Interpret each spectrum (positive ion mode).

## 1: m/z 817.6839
tall [above 30% of base peak] at m/z 184.072.
medium [5-30%] at m/z 594.803 501.827 478.324 [C24H49NO6P+] 477.108 477.043 437.194 411.191 211.137 176.028 171.146 155.920 123.118 [C9H15+] 86.090.
Assignment: A weak lead: PC O-38:2, C46H90NO7P, [M+NH4]+. A better scan would help confirm this. Estimated probability 0.67. Retention 6.4 min.

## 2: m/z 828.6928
tall [above 30% of base peak] at m/z 184.072.
medium [5-30%] at m/z 785.502 647.587 630.618 457.233 372.164 371.168 287.870 266.272 264.269 [C18H34N+] 260.117 247.244 124.998 [C4HN2O3+] 104.103.
Assignment: Tentative composition C47H95N3O6P+. Estimated probability 0.58. Retention 6.6 min.

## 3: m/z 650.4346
tall [above 30% of base peak] at m/z 185.076 184.072.
medium [5-30%] at m/z 650.433 [C33H65NO9P+ (precursor)] 569.404 563.240 465.370 456.116 353.225 265.181 [C16H25O3+] 264.264 262.952 179.106 [C11H15O2+] 164.989 130.916.
Assignment: Likely the lipid PC 25:1;O (C33H64NO9P, [M+H]+). A better scan would help confirm this. Estimated probability 0.70. Retention 7.8 min.

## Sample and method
Organism listed for the study: Homo sapiens
Mass spectrometer: maXis
Preparation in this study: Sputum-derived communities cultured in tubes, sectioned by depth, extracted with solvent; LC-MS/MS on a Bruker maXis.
Study design: Cultured microbial communities from cystic fibrosis sputum were grown in tubes and sectioned along an oxygen gradient. Tubes were treated with antibiotics (tobramycin) or left untreated, and sections were profiled by LC-MS.
This injection: material: sputum culture section; treatment: untreated
Title: 3D WinCF Tubes
Tags: cystic fibrosis
Repository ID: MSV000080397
